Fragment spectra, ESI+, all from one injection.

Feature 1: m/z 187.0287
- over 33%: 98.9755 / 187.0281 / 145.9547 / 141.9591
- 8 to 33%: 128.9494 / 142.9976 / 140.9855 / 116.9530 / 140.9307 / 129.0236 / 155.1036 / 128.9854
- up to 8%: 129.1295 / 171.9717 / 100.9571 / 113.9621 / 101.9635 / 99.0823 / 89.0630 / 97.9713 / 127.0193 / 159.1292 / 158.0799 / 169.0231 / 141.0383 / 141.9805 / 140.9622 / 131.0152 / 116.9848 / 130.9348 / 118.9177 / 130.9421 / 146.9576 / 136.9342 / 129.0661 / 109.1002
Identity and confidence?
Reads as inorganic or metal-containing ion. Confidence 0.80. tR 514 s.

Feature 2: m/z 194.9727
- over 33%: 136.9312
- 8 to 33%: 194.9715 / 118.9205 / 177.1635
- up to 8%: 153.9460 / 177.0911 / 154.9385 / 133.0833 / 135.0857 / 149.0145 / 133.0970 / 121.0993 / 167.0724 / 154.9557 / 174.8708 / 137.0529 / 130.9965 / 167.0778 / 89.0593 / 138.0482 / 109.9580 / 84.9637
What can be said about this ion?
Reads as inorganic or metal-containing ion. Confidence 0.80. tR 515 s.

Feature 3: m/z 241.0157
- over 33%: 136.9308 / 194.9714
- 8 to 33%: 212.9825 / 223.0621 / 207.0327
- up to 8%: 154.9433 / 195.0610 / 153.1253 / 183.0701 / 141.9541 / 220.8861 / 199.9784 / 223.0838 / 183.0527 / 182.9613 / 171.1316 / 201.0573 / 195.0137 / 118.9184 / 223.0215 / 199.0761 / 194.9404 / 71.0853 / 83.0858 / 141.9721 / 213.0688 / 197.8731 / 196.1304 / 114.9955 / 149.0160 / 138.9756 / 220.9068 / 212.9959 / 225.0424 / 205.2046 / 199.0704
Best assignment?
Reads as inorganic or metal-containing ion. Confidence 0.80. tR 515 s.

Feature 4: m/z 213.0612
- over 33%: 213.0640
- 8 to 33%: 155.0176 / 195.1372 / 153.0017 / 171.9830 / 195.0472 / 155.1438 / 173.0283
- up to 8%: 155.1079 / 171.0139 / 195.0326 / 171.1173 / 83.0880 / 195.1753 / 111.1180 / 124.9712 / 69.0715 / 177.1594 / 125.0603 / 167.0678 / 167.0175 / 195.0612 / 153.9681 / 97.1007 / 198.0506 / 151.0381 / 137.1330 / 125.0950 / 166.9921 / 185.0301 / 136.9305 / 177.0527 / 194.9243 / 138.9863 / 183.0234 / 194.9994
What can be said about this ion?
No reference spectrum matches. No confident formula. Losses from the precursor: C2H4 to 185.0301, C3H6 to 171.0139. Low-mass fragments fit 69.0715 C5H9+. tR 522 s.

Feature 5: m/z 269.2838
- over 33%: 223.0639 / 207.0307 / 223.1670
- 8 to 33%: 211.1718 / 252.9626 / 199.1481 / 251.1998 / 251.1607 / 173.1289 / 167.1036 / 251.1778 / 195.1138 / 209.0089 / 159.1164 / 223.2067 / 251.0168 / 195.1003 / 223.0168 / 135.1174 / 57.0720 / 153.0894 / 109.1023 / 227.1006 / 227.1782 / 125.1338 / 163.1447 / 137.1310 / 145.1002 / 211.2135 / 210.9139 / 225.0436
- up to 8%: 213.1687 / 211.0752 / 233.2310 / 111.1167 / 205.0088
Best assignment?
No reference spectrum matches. No confident formula. Low-mass fragments fit 125.1338 C9H17+, 111.1167 C8H15+. tR 525 s.

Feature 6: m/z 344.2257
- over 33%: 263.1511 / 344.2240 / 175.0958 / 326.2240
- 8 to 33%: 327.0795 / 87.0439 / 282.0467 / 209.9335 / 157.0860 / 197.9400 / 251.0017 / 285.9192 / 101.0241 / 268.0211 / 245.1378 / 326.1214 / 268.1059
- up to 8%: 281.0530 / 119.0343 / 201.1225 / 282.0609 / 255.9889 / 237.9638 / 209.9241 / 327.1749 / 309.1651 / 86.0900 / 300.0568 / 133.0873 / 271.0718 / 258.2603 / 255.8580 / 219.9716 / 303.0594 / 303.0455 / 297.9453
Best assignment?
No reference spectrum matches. No confident formula. Low-mass fragments fit 101.0241 C4H5O3+, 87.0439 C4H7O2+. tR 608 s.

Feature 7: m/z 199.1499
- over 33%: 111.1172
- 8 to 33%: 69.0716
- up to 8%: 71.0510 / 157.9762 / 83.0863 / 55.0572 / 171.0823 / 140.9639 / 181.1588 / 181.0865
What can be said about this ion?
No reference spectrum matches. Ranked ion formulas (unconfirmed): C15H19+ 0.60. If C15H19+: peaks explained: 111.1172 C8H15+, 69.0716 C5H9+. tR 610 s.

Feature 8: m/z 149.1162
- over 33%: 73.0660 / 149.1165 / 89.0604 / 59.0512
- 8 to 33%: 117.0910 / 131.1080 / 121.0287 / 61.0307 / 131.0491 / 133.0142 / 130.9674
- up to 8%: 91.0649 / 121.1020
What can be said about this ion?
Ion C7H17O3+, likely [M+H]+ of C7H16O3; structure open. A better scan would help confirm this. Confidence 0.70. tR 619 s.
Peaks: 149.1165: precursor; 131.1080: C7H15O2+; 117.0910: C6H13O2+; 89.0604: C4H9O2+; 73.0660: C4H9O+

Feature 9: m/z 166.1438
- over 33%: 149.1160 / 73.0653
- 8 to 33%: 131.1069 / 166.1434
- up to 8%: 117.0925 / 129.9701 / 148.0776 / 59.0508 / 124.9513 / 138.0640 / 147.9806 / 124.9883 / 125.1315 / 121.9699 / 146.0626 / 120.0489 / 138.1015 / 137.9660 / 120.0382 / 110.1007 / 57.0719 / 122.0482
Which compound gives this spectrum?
Tentative composition C7H20NO3+. This ion alone may not settle the call. tR 626 s.

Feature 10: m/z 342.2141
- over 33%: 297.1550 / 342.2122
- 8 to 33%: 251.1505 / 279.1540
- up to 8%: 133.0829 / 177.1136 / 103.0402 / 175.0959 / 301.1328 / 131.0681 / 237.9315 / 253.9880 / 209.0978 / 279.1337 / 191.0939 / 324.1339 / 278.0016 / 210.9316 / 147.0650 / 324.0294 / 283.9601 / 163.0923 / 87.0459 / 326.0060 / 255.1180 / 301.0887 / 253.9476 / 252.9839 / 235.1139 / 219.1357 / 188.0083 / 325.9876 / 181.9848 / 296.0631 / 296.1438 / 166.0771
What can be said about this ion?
Ion C14H32NO8+, likely [M+NH4]+ of C14H28O8; structure open. A better scan would help confirm this. Confidence 0.78. tR 636 s.
Peaks: 342.2122: precursor; 297.1550: C12H25O8+; 251.1505: C11H23O6+; 177.1136: C8H17O4+; 175.0959: C8H15O4+; 103.0402: C4H7O3+
Ranked candidates for C14H28O8 [M+NH4]+: CCOC(=O)COCCOCCOCCOCCOCCO, p=34%; something else, p=66%

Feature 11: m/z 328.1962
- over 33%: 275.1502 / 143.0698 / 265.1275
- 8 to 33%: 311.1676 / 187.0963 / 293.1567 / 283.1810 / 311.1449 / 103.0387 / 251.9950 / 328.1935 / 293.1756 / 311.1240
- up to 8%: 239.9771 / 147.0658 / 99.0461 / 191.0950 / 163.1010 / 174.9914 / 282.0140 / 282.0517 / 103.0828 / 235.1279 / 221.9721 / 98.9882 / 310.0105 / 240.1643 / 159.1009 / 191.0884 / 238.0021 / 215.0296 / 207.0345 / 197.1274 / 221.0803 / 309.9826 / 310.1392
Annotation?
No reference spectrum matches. Ranked ion formulas (unconfirmed): C13H30NO8+ 0.51; C17H30NO3S+ 0.16. Top candidate: [M+NH4]+ of C13H26O8. If C13H30NO8+: main product ions: 275.1502 C13H23O6+, 265.1275 C11H21O7+, 147.0658 C6H11O4+, 143.0698 C7H11O3+, 103.0387 C4H7O3+. tR 648 s.

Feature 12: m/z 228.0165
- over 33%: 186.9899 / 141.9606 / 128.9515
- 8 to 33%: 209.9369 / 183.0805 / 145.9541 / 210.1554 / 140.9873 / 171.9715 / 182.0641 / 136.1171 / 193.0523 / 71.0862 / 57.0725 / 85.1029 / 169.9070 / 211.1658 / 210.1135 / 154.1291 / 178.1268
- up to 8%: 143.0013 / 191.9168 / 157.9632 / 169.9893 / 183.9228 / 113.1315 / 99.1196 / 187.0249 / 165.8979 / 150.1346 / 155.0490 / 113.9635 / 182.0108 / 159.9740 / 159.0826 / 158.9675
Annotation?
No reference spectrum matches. No confident formula. tR 653 s.

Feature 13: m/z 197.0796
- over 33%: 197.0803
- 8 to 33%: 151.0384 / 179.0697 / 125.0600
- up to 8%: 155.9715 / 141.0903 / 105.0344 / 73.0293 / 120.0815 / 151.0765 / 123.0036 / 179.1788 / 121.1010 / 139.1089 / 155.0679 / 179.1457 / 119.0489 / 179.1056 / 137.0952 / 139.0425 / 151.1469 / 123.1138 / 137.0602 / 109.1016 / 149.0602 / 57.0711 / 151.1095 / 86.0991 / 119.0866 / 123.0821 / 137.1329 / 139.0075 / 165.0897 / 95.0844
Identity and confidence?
[M+H]+ of C10H12O4; best candidate, uncertain: beta-Hydroxypropiovanillone, COc1cc(C(=O)CCO)ccc1O. Confidence 0.55. tR 659 s.
Peaks: 197.0803: precursor; 179.0697: C10H11O3+; 151.0765: C9H11O2+; 151.0384: C8H7O3+; 125.0600: C7H9O2+; 119.0489: C8H7O+; 105.0344: C7H5O+; 73.0293: C3H5O2+
Ranked candidates for C10H12O4 [M+H]+: beta-Hydroxypropiovanillone, COc1cc(C(=O)CCO)ccc1O, p=55%; 3-hydroxy-1-(3-hydroxy-4-methoxyphenyl)propan-1-one, COc1ccc(C(=O)CCO)cc1O, p=3%; something else, p=42%

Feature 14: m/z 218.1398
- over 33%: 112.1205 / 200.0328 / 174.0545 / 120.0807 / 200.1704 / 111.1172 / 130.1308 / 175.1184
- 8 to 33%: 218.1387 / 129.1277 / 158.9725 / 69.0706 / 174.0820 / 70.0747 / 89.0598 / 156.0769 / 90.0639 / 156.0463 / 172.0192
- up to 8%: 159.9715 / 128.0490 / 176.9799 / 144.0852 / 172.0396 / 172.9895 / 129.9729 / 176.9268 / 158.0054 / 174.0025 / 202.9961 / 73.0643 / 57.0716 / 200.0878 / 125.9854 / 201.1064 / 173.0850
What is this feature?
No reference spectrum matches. No confident formula. Low-mass fragments fit 111.1172 C8H15+, 89.0598 C4H9O2+, 69.0706 C5H9+. tR 665 s.

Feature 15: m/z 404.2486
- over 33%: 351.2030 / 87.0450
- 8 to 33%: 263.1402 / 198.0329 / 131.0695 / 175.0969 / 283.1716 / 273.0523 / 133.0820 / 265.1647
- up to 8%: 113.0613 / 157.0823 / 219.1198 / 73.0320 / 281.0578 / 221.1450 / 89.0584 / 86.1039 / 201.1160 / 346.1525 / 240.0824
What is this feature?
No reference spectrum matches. No confident formula. Low-mass fragments fit 113.0613 C6H9O2+, 87.0450 C4H7O2+. tR 668 s.

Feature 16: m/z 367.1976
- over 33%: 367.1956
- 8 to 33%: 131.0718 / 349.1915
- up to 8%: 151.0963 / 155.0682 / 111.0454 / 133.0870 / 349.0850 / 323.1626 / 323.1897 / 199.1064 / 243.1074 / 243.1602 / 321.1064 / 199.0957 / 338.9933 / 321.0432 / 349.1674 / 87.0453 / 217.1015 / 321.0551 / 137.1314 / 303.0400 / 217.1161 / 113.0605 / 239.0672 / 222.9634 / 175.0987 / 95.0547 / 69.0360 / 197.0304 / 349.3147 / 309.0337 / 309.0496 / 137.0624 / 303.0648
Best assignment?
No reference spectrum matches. No confident formula. Low-mass fragments fit 87.0453 C4H7O2+. tR 675 s.

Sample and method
Instrument: TripleTOF 5600
Method: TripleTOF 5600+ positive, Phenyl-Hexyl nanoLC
Run type: blank
Data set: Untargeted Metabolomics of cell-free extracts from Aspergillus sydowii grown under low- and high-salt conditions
Keywords: untargeted metabolomics, exometabolome, aspergillus
